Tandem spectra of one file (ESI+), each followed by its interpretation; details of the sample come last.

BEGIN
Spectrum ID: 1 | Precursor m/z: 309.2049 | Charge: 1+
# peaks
85.0285	76 (C4H5O2+)
87.0442	14 (C4H7O2+)
115.0390	78 (C5H7O3+ (loss of C13H22O))
133.1010	6 (C10H13+ (loss of C8H16O4))
161.0961	4 (C11H13O+ (loss of C7H16O3))
165.0544	13 (C9H9O3+ (loss of C9H20O))
175.1112	25 (C12H15O+ (loss of C6H14O3))
193.1222	17 (C12H17O2+ (loss of C6H12O2))
203.1066	7
221.1170	100 (C13H17O3+ (loss of C5H12O))
253.1429	13 (C14H21O4+ (loss of C4H8))
277.1775	5
309.2044	6 (C18H29O4+ (precursor))
END
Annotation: Likely formula C18H28O4 ([M+H]+, ion C18H29O4+). (p = 0.83). Eluted at 310 s.

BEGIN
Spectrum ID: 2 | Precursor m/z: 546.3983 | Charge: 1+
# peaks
85.1012	20 (C6H13+)
87.0441	11 (C4H7O2+)
89.0596	100
93.0698	5 (C7H9+)
121.0646	40 (C8H9O+)
133.0856	74
135.0804	5 (C9H11O+)
147.0803	10 (C10H11O+)
149.0963	6 (C10H13O+)
165.0910	28 (C10H13O2+)
177.1117	22
209.1170	13 (C12H17O3+)
247.2051	31 (C17H27O+)
291.2312	41 (C19H31O2+)
335.2556	9
403.2320	20 (C20H35O8+ (loss of C9H21N))
529.3721	22 (C29H53O8+ (loss of NH3))
END
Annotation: Tentatively CCCCCCCCCc1ccc(OCCOCCOCCOCCOCCOCCOCCO)cc1 or a related isomer (C29H52O8, [M+NH4]+). Class: Benzene and substituted derivatives. (p = 0.52). Eluted at 337 s.
Possible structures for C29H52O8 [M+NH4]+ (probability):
  CCCCCCCCCc1ccc(OCCOCCOCCOCCOCCOCCOCCO)cc1: 22%
  CCCCCCC(C)(C)c1ccc(OCCOCCOCCOCCOCCOCCOCCO)cc1: 18%
  not listed: 60%

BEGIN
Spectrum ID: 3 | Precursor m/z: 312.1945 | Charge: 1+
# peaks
137.0959	2 (C9H13O+ (loss of C11H13NO))
162.0912	3 (C10H12NO+ (loss of C10H14O))
164.1068	41 (C10H14NO+ (loss of C10H12O))
227.0938	2
240.1017	3 (C15H14NO2+ (loss of C5H12))
268.1326	16 (C17H18NO2+ (loss of C3H8))
269.1403	30 (C17H19NO2+•)
270.1482	6 (C17H20NO2+ (loss of C3H6))
271.1560	3
284.1643	7 (C18H22NO2+ (loss of C2H4))
296.1633	5 (C19H22NO2+ (loss of CH4))
297.1714	13 (C19H23NO2+•)
312.1948	100 (C20H26NO2+ (precursor))
END
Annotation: Tentatively CC1=CC(=O)C(C(C)C)=CC1=Nc1cc(C(C)C)c(O)cc1C or a related isomer (C20H25NO2, [M+H]+). (p = 0.51). Eluted at 330 s.
Possible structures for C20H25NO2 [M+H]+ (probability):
  CC1=CC(=O)C(C(C)C)=CC1=Nc1cc(C(C)C)c(O)cc1C: 41%
  not listed: 59%

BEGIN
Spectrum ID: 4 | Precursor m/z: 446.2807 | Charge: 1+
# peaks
91.0541	28 (C7H7+)
119.0856	3 (C9H11+)
133.0647	6 (C9H9O+)
267.1501	2 (C16H24ClO+ (loss of C11H17NO))
354.2190	36 (C20H33ClNO2+ (loss of C7H8))
446.2815	100 (C27H41ClNO2+ (precursor))
END
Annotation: Tentatively Strepthonium A, CC(C)(C)CC(C)(C)c1ccc(OCCOCC[N+](C)(C)Cc2ccccc2)c(Cl)c1 (C27H41ClNO2, [M]+). Class: Benzene and substituted derivatives. (p = 0.64). Eluted at 313 s.
Possible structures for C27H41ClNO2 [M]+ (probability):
  Strepthonium A, CC(C)(C)CC(C)(C)c1ccc(OCCOCC[N+](C)(C)Cc2ccccc2)c(Cl)c1: 64%
  not listed: 36%

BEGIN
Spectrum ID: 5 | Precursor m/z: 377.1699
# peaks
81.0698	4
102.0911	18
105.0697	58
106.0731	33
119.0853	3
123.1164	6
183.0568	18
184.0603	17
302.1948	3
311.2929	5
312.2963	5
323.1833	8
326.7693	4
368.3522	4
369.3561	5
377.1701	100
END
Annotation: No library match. Formula: undetermined. Small ions: 123.1164 C9H15+, 105.0697 C8H9+, 102.0911 C5H12NO+, 81.0698 C6H9+. Eluted at 323 s.

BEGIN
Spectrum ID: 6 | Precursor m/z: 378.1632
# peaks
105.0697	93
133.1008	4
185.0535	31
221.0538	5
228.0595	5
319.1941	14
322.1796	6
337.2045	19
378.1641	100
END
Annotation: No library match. Tentative formulas, best first: C16H25N3NaO6+, score 0.11. Small ions: 105.0697 C8H9+. Eluted at 324 s.

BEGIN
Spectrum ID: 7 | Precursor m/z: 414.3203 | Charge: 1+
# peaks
85.1011	7 (C6H13+)
89.0596	18
97.0647	40 (C6H9O+)
105.0699	6 (C8H9+)
119.0853	25 (C9H11+)
121.0646	23 (C8H9O+)
133.0646	100 (C9H9O+)
133.0855	11
165.0909	17 (C10H13O2+)
209.1167	4 (C12H17O3+)
247.1324	51
271.1534	37 (C14H23O5+ (loss of C9H21N))
358.1386	4
END
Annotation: Likely formula C23H40O5 ([M+NH4]+, ion C23H44NO5+). Class: Phenol ethers. (p = 0.99). Eluted at 339 s.
Possible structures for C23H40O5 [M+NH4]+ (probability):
  nonoxynol 4, CCCCCCCCCc1ccc(OCCOCCOCCOCCO)cc1: 28%
  CCCCCCC(C)(C)c1ccc(OCCOCCOCCOCCO)cc1: 24%
  not listed: 48%

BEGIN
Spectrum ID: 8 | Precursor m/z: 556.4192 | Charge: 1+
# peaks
81.0699	8 (C6H9+)
102.0912	19 (C5H12NO+)
123.1166	19 (C9H15+)
145.0495	8 (C6H9O4+)
255.2314	46 (C16H31O2+)
312.2887	100 (C19H38NO2+)
338.3046	5 (C21H40NO2+)
556.4196	40 (C31H58NO7+ (precursor))
END
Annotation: Likely formula C31H57NO7 ([M+H]+, ion C31H58NO7+). (p = 0.80). Eluted at 320 s.
Possible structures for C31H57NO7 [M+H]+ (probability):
  CCCCCCCCCCCCCC(=O)OCCN1C(C)(C)CC(OC(=O)CCC(=O)OCCO)CC1(C)C (in silico): 18%
  not listed: 82%

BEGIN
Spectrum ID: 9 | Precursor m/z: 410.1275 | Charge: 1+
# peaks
105.0697	100 (C8H9+)
153.0463	7 (C9H10Cl+)
181.0411	7 (C10H10ClO+)
217.0179	44 (C10H11Cl2O+ (loss of C11H15NO2))
260.0235	6 (C11H12Cl2NO2+ (loss of C10H14O))
356.1407	11 (C21H23ClNO2+ (loss of H3ClO))
410.1278	79 (C21H26Cl2NO3+ (precursor))
END
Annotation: Likely formula C21H25Cl2NO3 ([M+H]+, ion C21H26Cl2NO3+). (p = 0.87). Eluted at 340 s.

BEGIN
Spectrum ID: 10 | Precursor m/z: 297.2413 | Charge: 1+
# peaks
79.0541	20 (C6H7+)
81.0699	57 (C6H9+)
83.0855	37 (C6H11+)
93.0697	40 (C7H9+)
95.0854	70 (C7H11+)
97.0649	12 (C6H9O+)
97.1012	13 (C7H13+)
107.0854	41 (C8H11+ (loss of C10H22O3))
109.1009	46 (C8H13+ (loss of C10H20O3))
119.0852	9 (C9H11+ (loss of C9H22O3))
121.1011	43 (C9H13+ (loss of C9H20O3))
123.1165	18 (C9H15+ (loss of C9H18O3))
133.1012	10 (C10H13+ (loss of C8H20O3))
135.1167	46 (C10H15+ (loss of C8H18O3))
137.1324	18 (C10H17+ (loss of C8H16O3))
149.0961	15 (C10H13O+ (loss of C8H20O2))
149.1323	18 (C11H17+ (loss of C7H16O3))
151.1479	13 (C11H19+ (loss of C7H14O3))
153.1273	96 (C10H17O+ (loss of C8H16O2))
163.1112	9 (C11H15O+ (loss of C7H18O2))
173.1324	9
181.1221	9 (C11H17O2+ (loss of C7H16O))
183.1377	26 (C11H19O2+ (loss of C7H14O))
233.2266	34 (C17H29+ (loss of CH2O2 + H2O))
243.2105	25 (C18H27+ (loss of 3 H2O))
251.2368	21 (C17H31O+ (loss of CH2O2))
261.2209	34 (C18H29O+ (loss of 2 H2O))
279.2313	100 (C18H31O2+ (loss of H2O))
END
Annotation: Likely the lipid FA 18:2;O (C18H32O3, [M+H]+). (p = 0.86). Eluted at 335 s.

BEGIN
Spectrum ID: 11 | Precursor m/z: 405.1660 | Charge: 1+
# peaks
83.0492	28 (C5H7O+)
133.0646	100 (C9H9O+)
233.1170	48 (C14H17O3+ (loss of C9H9NaO2))
405.1666	56 (C23H26NaO5+ (precursor))
END
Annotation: Tentative composition C23H26NaO5+. This scan alone may not settle the call. (p = 0.69). Eluted at 337 s.
Possible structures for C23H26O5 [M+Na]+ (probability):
  COc1ccc(C2CC(=O)c3c(OC)cc(OC)c(CC=C(C)C)c3O2)cc1: 13%
  not listed: 87%

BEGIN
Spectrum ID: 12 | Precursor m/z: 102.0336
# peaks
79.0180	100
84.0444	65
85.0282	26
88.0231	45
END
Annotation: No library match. Formula: undetermined. Eluted at 342 s.

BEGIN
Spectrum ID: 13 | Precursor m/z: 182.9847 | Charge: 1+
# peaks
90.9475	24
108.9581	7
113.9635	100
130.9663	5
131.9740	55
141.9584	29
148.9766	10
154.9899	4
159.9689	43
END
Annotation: Reads as iron adduct ion (FeC5H7N2O2+). (p = 0.91). Eluted at 323 s.

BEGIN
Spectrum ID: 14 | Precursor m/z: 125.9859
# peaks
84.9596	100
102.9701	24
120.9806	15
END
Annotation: Reads as calcium adduct ion (CaC3H4NO2+). (p = 0.65). Eluted at 323 s.

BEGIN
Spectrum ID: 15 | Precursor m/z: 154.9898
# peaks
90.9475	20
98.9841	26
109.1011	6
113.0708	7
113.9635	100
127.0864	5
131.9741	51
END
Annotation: Likely inorganic or metal-containing ion. (p = 0.80). Eluted at 324 s.

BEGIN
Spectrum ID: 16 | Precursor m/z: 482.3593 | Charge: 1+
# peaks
86.0964	10 (C5H12N+)
104.1068	100 (C5H14NO+)
124.9996	6 (C2H6O4P+)
184.0730	14 (C5H15NO4P+)
482.3596	19 (C24H53NO6P+ (precursor))
END
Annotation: Likely the lipid LPC O-16:0 (C24H52NO6P, [M+H]+). (p = 0.84). Eluted at 309 s.

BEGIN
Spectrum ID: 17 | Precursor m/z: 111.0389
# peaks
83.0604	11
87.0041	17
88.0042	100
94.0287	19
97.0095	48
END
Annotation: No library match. Formula: undetermined. Eluted at 327 s.

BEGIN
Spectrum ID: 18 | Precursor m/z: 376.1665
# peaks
81.0700	5 (C6H9+)
84.0808	4 (C5H10N+)
102.0912	25 (C5H12NO+)
105.0697	81 (C8H9+)
123.1165	12 (C9H15+)
183.0569	32 (C10H12ClO+ (loss of C11H15NO2))
202.1070	3
219.0574	4 (C13H12ClO+ (loss of C8H15NO2))
226.0624	4 (C11H13ClNO2+ (loss of C10H14O))
302.1950	7
311.2936	16
322.1796	7 (C21H24NO2+ (loss of H3ClO))
326.2680	5
368.3520	13
376.1670	100 (C21H27ClNO3+ (precursor))
END
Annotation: Tentative composition C21H27ClNO3+. (p = 0.51). Eluted at 323 s.

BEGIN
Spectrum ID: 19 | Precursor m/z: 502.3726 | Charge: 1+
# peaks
85.1012	21 (C6H13+)
87.0439	6 (C4H7O2+)
89.0596	100
93.0697	6 (C7H9+)
119.0855	5 (C9H11+)
121.0646	52 (C8H9O+)
133.0857	69
147.0800	13 (C10H11O+)
149.0962	5 (C10H13O+)
163.1113	8 (C11H15O+)
165.0908	40 (C10H13O2+)
177.1120	20
209.1168	15 (C12H17O3+)
247.2048	26 (C17H27O+)
271.1518	4
291.2310	37
335.2571	5
359.2062	51 (C18H31O7+ (loss of C9H21N))
415.1818	5
485.3465	24 (C27H49O7+ (loss of NH3))
END
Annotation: Tentatively CCCCCCCCCc1ccc(OCCOCCOCCOCCOCCOCCO)cc1 or a related isomer (C27H48O7, [M+NH4]+). Class: Benzene and substituted derivatives. (p = 0.51). Eluted at 338 s.
Possible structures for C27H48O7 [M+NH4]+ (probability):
  CCCCCCC(C)(C)c1ccc(OCCOCCOCCOCCOCCOCCO)cc1: 21%
  CCCCCCCCCc1ccc(OCCOCCOCCOCCOCCOCCO)cc1: 14%
  not listed: 65%

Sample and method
Organism or sample type: Homo sapiens
MS platform: Q Exactive
Clinical group: no disease reported
Extract: methanol-water (1:1)
Material: tooth powder
Method: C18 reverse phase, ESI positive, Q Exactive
Title: phase2 1000 teeth
MassIVE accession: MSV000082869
